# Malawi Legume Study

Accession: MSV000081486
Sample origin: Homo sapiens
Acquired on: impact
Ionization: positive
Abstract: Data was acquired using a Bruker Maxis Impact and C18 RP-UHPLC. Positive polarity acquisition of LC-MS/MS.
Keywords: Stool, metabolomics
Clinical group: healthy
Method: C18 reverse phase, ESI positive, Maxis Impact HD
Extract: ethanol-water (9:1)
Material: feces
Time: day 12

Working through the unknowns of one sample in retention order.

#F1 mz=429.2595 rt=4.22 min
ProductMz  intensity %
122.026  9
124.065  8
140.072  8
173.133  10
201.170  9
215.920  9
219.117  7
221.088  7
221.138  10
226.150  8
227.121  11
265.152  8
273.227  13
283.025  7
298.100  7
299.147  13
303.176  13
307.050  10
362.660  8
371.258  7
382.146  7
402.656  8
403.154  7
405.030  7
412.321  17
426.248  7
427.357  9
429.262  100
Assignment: Ion formula probably C24H38NaO5+. A better scan would help confirm this.

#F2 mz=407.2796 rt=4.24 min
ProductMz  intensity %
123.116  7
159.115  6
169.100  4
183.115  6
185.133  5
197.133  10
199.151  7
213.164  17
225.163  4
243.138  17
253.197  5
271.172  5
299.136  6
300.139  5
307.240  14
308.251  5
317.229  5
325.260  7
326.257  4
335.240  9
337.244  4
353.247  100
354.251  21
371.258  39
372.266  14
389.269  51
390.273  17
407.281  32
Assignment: Tentatively 3-alpha-7-beta-12-keto, CC(CCC(=O)O)C1CCC2C3C(O)CC4CC(O)CCC4(C)C3CC(=O)C12C (C24H38O5, [M+H]+). Likely class: Steroids and steroid derivatives.
Chance of each structure for C24H38O5 [M+H]+: 3-alpha-7-beta-12-keto, CC(CCC(=O)O)C1CCC2C3C(O)CC4CC(O)CCC4(C)C3CC(=O)C12C 0.55; 3alpha,12beta-Dihydroxy-11-oxo-5beta-cholan-24-oic Acid, CC(CCC(=O)O)C1CCC2C3CCC4CC(O)CCC4(C)C3C(=O)C(O)C12C 0.05; CC(CCC(=O)O)C1CC(=O)C2C3CCC4CC(O)CCC4(C)C3CC(O)C12C 0.04; none of these 0.36
Fragment ions: 123.116 = C9H15+; 169.100 = C13H13+; 183.115 = C14H15+; 185.133 = C14H17+; 197.133 = C15H17+; 213.164 = C16H21+; 307.240 = C23H31+; 353.247 = C24H33O2+ (loss of 3 H2O); 371.258 = C24H35O3+ (loss of 2 H2O); 389.269 = C24H37O4+ (loss of H2O); 407.281 = precursor

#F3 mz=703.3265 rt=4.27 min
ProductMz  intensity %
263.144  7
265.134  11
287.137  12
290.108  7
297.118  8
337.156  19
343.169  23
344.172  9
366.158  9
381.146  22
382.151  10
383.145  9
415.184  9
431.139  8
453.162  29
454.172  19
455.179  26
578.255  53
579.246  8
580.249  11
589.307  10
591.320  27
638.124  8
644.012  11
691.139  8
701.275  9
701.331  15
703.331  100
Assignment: Unassigned.

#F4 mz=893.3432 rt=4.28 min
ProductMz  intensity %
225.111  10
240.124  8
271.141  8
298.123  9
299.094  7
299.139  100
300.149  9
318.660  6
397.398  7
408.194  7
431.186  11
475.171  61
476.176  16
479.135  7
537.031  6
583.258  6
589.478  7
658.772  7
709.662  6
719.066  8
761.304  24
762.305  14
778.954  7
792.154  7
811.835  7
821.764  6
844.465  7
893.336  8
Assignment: Likely formula C44H52N4O16 ([M+H]+, ion C44H53N4O16+). A better scan would help confirm this.
Fragment ions: 225.111 = C12H17O4+; 240.124 = C12H18NO4+; 299.139 = C17H19N2O3+; 300.149 = C20H18N3+; 537.031 = C25H13O14+; 761.304 = C39H45N4O12+; 893.336 = precursor

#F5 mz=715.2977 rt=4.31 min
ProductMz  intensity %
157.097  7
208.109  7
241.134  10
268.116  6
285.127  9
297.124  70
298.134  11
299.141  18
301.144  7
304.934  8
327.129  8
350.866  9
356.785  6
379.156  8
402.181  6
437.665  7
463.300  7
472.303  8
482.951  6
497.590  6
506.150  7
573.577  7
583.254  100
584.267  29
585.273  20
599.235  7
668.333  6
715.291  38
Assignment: Likely formula C38H42N4O10 ([M+H]+, ion C38H43N4O10+). Likely class: Tetrapyrroles and derivatives. A better scan would help confirm this.
Fragment ions: 157.097 = C7H13N2O2+; 241.134 = C15H17N2O+; 297.124 = C17H17N2O3+; 298.134 = C20H16N3+; 402.181 = C24H24N3O3+; 463.300 = C34H39O+; 583.254 = C33H35N4O6+; 584.267 = C35H38NO7+; 715.291 = precursor

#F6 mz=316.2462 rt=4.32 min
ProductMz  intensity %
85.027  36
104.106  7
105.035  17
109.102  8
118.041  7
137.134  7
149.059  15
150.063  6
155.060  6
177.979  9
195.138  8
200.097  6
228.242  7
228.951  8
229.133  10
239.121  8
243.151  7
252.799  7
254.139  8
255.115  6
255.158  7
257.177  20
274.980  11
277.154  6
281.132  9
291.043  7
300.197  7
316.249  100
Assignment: Ion formula C17H34NO4+; adduct and structure open. A better scan would help confirm this.

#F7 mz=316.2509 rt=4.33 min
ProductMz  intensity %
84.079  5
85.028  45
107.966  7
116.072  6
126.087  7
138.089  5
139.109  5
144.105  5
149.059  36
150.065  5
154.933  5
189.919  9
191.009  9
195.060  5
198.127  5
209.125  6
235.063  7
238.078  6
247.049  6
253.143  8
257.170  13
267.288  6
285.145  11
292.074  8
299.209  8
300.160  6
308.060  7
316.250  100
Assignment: Ion formula C17H34NO4+; adduct and structure open. A better scan would help confirm this.

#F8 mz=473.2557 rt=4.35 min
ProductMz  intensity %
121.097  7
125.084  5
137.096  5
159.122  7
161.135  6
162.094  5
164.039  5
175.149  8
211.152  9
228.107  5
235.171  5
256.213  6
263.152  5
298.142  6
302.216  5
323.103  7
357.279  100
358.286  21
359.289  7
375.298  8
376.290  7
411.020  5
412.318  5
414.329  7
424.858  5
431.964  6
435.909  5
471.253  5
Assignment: Likely formula C24H40O7S ([M+H]+, ion C24H41O7S+). Likely class: Steroids and steroid derivatives.
Fragment ions: 137.096 = C9H13O+; 161.135 = C9H21S+; 175.149 = C13H19+; 211.152 = C13H23S+; 357.279 = C21H41O2S+

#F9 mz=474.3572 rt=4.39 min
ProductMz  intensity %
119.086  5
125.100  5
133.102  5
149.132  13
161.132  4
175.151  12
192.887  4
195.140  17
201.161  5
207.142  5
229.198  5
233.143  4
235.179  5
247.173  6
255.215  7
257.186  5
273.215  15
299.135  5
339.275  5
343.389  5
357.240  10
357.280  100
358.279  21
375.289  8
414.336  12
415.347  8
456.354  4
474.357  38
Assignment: Ion formula probably C29H48NO4+. Likely class: Steroids and steroid derivatives.
Fragment ions: 119.086 = C9H11+; 133.102 = C10H13+; 149.132 = C11H17+; 161.132 = C12H17+; 357.240 = C23H33O3+; 357.280 = C24H37O2+; 375.289 = C24H39O3+ (loss of C5H9NO); 414.336 = C27H44NO2+ (loss of C2H4O2); 474.357 = precursor

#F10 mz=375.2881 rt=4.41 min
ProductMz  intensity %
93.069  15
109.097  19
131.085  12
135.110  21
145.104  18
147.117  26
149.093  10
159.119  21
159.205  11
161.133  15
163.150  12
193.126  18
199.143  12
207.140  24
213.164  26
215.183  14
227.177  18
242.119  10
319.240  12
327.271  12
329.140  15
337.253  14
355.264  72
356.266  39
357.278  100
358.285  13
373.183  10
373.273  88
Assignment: Ion formula probably C24H39O3+.

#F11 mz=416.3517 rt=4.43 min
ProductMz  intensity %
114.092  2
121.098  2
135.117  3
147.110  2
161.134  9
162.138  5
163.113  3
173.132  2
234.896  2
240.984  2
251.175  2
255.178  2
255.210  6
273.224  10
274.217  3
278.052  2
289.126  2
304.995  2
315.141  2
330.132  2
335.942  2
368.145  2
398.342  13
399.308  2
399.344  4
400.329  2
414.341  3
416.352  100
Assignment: Tentatively Tomatidine, CC1CCC2(NC1)OC1CC3C4CCC5CC(O)CCC5(C)C4CCC3(C)C1C2C (C27H45NO2, [M+H]+).

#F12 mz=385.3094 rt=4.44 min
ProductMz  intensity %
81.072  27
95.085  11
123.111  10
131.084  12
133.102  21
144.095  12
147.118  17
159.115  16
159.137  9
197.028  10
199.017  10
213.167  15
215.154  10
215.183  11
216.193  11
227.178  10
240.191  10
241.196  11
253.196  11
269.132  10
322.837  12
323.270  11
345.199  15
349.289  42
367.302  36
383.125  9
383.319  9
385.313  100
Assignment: Ion formula probably C26H41O2+.

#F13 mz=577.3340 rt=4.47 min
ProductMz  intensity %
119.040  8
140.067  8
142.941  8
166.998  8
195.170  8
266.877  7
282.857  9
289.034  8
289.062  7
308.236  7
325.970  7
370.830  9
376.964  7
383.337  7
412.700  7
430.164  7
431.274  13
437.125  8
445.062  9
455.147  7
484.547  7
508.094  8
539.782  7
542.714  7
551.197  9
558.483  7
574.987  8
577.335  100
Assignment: Ion formula C30H50NaO9+; adduct and structure open. This ion alone may not settle the call.

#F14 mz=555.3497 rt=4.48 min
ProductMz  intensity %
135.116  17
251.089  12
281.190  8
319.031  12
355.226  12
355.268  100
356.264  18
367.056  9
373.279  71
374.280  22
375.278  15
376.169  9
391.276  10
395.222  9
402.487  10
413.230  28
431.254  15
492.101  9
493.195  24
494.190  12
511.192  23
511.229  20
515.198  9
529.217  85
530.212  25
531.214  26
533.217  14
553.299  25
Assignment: Ion formula probably C30H51O9+. A better scan would help confirm this. Some main peaks are unassigned, so the spectrum may be mixed.

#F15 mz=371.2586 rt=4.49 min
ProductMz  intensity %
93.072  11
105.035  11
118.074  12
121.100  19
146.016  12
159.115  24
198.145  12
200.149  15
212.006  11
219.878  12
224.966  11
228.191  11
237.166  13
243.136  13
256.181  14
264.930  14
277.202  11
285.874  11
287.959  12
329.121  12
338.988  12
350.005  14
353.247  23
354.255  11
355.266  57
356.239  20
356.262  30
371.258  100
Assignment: Ion formula probably C24H35O3+. Some main peaks are unassigned, so the spectrum may be mixed.

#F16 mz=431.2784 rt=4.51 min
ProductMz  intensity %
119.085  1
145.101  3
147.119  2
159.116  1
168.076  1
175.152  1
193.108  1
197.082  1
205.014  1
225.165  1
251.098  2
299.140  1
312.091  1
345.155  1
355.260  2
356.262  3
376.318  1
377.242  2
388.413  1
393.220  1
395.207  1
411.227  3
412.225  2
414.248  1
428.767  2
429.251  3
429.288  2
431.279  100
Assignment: Ion formula C24H40NaO5+; adduct and structure open. A better scan would help confirm this.

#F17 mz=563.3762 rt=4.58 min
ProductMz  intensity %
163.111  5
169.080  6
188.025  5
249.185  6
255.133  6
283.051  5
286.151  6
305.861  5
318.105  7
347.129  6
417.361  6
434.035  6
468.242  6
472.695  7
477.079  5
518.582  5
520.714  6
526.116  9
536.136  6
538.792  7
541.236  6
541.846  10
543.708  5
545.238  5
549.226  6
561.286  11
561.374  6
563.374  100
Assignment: Ion formula probably C27H56NaO10+. This ion alone may not settle the call.

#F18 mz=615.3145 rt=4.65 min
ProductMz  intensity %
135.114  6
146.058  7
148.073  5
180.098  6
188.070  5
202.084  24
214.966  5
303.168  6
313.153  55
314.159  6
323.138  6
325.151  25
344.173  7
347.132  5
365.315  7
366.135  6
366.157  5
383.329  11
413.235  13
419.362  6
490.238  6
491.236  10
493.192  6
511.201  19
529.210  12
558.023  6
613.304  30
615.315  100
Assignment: Ion formula probably C33H44N4NaO6+. Likely class: Tetrapyrroles and derivatives.
Chance of each structure for C33H44N4O6 [M+Na]+: Urobilinogen, CCC1=C(C)C(Cc2[nH]c(Cc3[nH]c(CC4NC(=O)C(C)=C4CC)c(C)c3CCC(=O)O)c(CCC(=O)O)c2C)NC1=O 0.47; none of these 0.53
Fragment ions: 146.058 = C7H9NNaO+; 148.073 = C7H11NNaO+; 188.070 = C11H10NO2+; 202.084 = C10H13NNaO2+; 366.135 = C21H20NO5+; 366.157 = C22H21N3NaO+; 491.236 = C28H36NaO6+; 615.315 = precursor

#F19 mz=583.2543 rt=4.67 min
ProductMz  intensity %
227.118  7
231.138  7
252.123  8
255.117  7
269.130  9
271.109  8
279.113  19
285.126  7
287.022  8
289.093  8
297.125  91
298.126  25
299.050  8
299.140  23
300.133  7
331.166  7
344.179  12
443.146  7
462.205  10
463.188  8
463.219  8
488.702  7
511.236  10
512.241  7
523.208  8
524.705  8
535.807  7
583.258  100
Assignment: Ion formula probably C33H35N4O6+.
Fragment ions: 227.118 = C14H15N2O+; 231.138 = C15H19O2+; 252.123 = C13H18NO4+; 255.117 = C20H15+; 269.130 = C21H17+; 279.113 = C17H15N2O2+; 285.126 = C21H17O+; 289.093 = C13H13N4O4+; 299.140 = C17H19N2O3+; 331.166 = C18H23N2O4+; 344.179 = C15H26N3O6+; 443.146 = C27H23O6+; 463.219 = C27H31N2O5+; 511.236 = C30H31N4O4+ (loss of C3H4O2); 512.241 = C32H34NO5+ (loss of CHN3O); 583.258 = precursor
